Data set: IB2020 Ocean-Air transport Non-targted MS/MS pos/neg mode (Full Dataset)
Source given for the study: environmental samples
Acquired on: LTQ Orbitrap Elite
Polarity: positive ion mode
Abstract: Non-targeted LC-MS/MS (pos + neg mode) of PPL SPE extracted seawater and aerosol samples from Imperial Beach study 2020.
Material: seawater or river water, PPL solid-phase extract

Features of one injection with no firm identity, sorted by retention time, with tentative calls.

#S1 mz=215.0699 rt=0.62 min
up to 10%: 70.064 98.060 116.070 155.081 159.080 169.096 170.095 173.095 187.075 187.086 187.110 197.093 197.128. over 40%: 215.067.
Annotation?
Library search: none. No formula scored well. Mass differences fit CO to 187.075. Fragments with one fitting formula: 98.060 C5H8NO+, 70.064 C4H8N+. Often a marker: 70.064 (proline immonium); isomers are possible.

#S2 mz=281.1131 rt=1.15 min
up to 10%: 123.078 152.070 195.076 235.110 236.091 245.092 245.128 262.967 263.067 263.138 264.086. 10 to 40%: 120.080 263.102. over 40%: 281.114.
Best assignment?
Best ion formula, uncertain: C13H17N2O5+. The call may need more than this one scan.
Peak formulas, by exact mass: 281.114 C13H17N2O5+ precursor | 264.086 C13H14NO5+ loss of NH3 | 263.102 C13H15N2O4+ loss of H2O | 236.091 C12H14NO4+ loss of CH3NO | 195.076 C9H11N2O3+ loss of C4H6O2 | 152.070 C8H10NO2+ loss of C5H7NO3 | 120.080 C8H10N+ loss of C5H7NO5

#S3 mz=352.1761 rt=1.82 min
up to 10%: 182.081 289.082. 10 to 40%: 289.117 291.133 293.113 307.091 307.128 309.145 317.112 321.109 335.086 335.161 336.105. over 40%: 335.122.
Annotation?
Likely metal adduct ion.

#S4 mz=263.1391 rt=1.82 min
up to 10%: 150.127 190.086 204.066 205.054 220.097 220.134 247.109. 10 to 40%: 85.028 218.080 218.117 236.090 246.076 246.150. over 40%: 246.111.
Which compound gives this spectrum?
Best ion formula, uncertain: C14H19N2O3+. The call may need more than this one scan.
Peak formulas, by exact mass: 246.111 C14H16NO3+ loss of NH3 | 218.117 C13H16NO2+ loss of CH3NO | 218.080 C12H12NO3+ loss of C2H7N | 190.086 C11H12NO2+ loss of C3H7NO | 150.127 C10H16N+ loss of C4H3NO3 | 85.028 C4H5O2+ loss of C10H14N2O

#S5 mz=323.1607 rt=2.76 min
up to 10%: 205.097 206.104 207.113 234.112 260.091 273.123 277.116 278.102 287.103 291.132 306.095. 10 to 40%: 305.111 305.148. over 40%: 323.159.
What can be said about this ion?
Best ion formula, uncertain: C16H23N2O5+.
Peak formulas, by exact mass: 323.159 C16H23N2O5+ precursor | 305.148 C16H21N2O4+ loss of H2O | 291.132 C15H19N2O4+ loss of CH4O | 278.102 C14H16NO5+ loss of C2H7N | 273.123 C15H17N2O3+ loss of CH6O2 | 260.091 C14H14NO4+ loss of C2H9NO | 234.112 C13H16NO3+ loss of C3H7NO2 | 207.113 C11H15N2O2+ loss of C5H8O3 | 206.104 C11H14N2O2+• | 205.097 C11H13N2O2+ loss of C5H10O3

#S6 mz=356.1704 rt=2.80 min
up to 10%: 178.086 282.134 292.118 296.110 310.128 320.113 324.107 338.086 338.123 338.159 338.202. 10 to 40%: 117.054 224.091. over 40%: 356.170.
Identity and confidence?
C17H26NO7+; most likely C17H25NO7 as [M+H]+. No structure assigned.
Peak formulas, by exact mass: 356.170 C17H26NO7+ precursor | 338.159 C17H24NO6+ loss of H2O | 310.128 C15H20NO6+ loss of C2H6O | 292.118 C15H18NO5+ loss of C2H8O2 | 224.091 C11H14NO4+ loss of C6H12O3 | 178.086 C10H12NO2+ loss of C7H14O5 | 117.054 C5H9O3+

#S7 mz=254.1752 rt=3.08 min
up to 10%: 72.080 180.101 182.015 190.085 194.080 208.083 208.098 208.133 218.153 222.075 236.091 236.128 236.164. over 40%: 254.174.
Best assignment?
Best ion formula, uncertain: C14H24NO3+.

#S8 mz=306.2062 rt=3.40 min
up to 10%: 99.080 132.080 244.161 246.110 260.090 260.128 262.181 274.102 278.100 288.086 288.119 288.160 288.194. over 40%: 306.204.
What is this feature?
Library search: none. No formula scored well. Fragments with one fitting formula: 132.080 C9H10N+, 99.080 C6H11O+.

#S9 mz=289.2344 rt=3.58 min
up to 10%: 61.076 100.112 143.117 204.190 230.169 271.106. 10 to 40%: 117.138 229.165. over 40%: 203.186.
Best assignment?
C12H29N6O2+; most likely C12H28N6O2 as [M+H]+. No structure assigned.
Possible structures for C12H28N6O2 [M+H]+ (probability): CN(C)NC(=O)NCCCCCCNC(=O)NN(C)C 42% | NCCNC(=O)NCCCCCCNC(=O)NCCN 20% | none of these 38%
Peak formulas, by exact mass: 229.165 C10H21N4O2+ loss of C2H8N2 | 203.186 C9H23N4O+ loss of C3H6N2O | 143.117 C7H15N2O+ loss of C5H14N4O | 117.138 C6H17N2+ loss of C6H12N4O2 | 61.076 C2H9N2+

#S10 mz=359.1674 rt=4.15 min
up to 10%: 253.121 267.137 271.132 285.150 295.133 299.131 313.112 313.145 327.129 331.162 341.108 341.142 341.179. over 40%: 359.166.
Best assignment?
Likely metal adduct ion.

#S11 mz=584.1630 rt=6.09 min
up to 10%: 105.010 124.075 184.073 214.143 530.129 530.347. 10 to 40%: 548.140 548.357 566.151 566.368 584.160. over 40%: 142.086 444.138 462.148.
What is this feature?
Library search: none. No formula scored well. Mass differences fit H2O to 566.151, 2 H2O to 548.140. Fragments with one fitting formula: 142.086 C7H12NO2+, 124.075 C7H10NO+.

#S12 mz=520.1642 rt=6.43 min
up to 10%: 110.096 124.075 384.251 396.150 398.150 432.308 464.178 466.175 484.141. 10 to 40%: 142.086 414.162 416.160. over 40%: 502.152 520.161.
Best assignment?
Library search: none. No formula scored well. Mass differences fit H2O to 502.152, 2 H2O to 484.141. Fragments with one fitting formula: 142.086 C7H12NO2+, 124.075 C7H10NO+, 110.096 C7H12N+.

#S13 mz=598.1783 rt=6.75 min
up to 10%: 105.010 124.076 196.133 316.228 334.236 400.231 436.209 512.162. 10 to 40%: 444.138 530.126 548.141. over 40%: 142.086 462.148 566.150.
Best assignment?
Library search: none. No formula scored well. Mass differences fit CH4O to 566.150. Fragments with one fitting formula: 142.086 C7H12NO2+, 124.076 C7H10NO+.

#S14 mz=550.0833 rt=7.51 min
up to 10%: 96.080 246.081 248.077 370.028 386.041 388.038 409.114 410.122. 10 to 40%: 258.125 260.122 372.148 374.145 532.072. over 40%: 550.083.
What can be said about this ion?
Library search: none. No formula scored well. Mass differences fit H2O to 532.072. Fragments with one fitting formula: 96.080 C6H10N+.

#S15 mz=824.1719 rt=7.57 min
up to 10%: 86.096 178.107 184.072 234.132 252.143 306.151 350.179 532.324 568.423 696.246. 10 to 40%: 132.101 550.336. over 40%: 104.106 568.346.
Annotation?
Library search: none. No formula scored well. Fragments with one fitting formula: 132.101 C6H14NO2+, 104.106 C5H14NO+. Often a marker: 104.106 (choline); isomers are possible.

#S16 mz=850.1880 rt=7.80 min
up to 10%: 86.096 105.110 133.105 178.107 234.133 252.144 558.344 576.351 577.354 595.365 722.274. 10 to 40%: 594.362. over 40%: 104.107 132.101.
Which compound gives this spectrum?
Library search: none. No formula scored well. Fragments with one fitting formula: 132.101 C6H14NO2+, 104.107 C5H14NO+. Often a marker: 104.107 (choline); isomers are possible.

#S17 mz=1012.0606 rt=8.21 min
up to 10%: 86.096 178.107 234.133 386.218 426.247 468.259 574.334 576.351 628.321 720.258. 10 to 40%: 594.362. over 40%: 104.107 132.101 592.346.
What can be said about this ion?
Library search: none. No formula scored well. Fragments with one fitting formula: 132.101 C6H14NO2+, 104.107 C5H14NO+. Often a marker: 104.107 (choline); isomers are possible.

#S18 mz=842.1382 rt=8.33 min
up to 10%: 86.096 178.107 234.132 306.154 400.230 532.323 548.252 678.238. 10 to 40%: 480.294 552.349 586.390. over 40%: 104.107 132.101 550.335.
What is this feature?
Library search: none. No formula scored well. Fragments with one fitting formula: 132.101 C6H14NO2+, 104.107 C5H14NO+. Often a marker: 104.107 (choline); isomers are possible.

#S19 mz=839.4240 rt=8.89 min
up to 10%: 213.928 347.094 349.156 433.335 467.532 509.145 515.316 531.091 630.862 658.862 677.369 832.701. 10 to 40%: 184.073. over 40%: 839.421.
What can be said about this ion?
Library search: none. No formula scored well. Mass differences fit C6H10O5 to 677.369, C12H20O10 to 515.316.

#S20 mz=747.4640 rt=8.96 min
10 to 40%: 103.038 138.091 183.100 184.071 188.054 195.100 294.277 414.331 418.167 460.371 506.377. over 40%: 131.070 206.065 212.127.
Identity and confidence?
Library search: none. No formula scored well. Fragments with one fitting formula: 138.091 C8H12NO+, 131.070 C6H11O3+, 103.038 C4H7O3+.

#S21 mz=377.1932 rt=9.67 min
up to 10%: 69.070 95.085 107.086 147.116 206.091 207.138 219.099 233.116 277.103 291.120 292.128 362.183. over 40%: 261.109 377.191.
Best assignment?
Best ion formula, uncertain: C19H30NaO6+.
Peak formulas, by exact mass: 377.191 C19H30NaO6+ precursor | 291.120 C14H20NaO5+ loss of C5H10O | 277.103 C13H18NaO5+ loss of C6H12O | 261.109 C13H18NaO4+ loss of C6H12O2

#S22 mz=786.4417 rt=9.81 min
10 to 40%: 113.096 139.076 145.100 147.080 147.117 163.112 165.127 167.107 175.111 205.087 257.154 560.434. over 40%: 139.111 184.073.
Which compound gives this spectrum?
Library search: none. No formula scored well. Fragments with one fitting formula: 165.127 C11H17O+, 145.100 C11H13+, 139.111 C9H15O+.

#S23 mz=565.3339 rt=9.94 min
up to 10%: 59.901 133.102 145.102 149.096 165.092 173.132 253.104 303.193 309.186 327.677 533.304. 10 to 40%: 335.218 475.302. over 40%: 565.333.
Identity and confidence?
C29H50NaO9+; most likely C29H50O9 as [M+Na]+. No structure assigned. A better scan would help confirm this.
Peak formulas, by exact mass: 565.333 C29H50NaO9+ precursor | 475.302 C26H44NaO6+ loss of C3H6O3 | 335.218 C18H32NaO4+ | 253.104 C11H18NaO5+ | 173.132 C13H17+ | 149.096 C10H13O+ | 133.102 C10H13+

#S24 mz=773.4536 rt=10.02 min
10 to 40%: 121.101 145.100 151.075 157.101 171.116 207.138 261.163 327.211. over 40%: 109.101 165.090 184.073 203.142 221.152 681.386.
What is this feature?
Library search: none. No formula scored well. Fragments with one fitting formula: 171.116 C13H15+, 157.101 C12H13+, 145.100 C11H13+, 121.101 C9H13+, 109.101 C8H13+.

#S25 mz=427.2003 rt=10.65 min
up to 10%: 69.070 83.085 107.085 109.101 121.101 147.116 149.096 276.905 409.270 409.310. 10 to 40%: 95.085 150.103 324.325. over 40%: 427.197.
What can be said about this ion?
C23H33NaO4P+; most likely C23H33O4P as [M+Na]+. No structure assigned. Another ion of the same compound would help confirm this.
Peak formulas, by exact mass: 427.197 C23H33NaO4P+ precursor | 150.103 C10H14O+• | 149.096 C10H13O+ | 147.116 C11H15+ | 121.101 C9H13+ | 109.101 C8H13+ | 107.085 C8H11+ | 95.085 C7H11+ | 83.085 C6H11+ | 69.070 C5H9+

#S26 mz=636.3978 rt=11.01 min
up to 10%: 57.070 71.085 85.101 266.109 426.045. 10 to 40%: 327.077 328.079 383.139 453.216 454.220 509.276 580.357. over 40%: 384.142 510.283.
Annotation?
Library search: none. No formula scored well. Fragments with one fitting formula: 85.101 C6H13+, 71.085 C5H11+, 57.070 C4H9+.

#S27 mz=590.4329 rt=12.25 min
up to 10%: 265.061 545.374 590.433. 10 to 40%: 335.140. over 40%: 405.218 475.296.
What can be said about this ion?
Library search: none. Candidate ion formulas, none certain: C35H61NO4P+ (100% of fragment height).
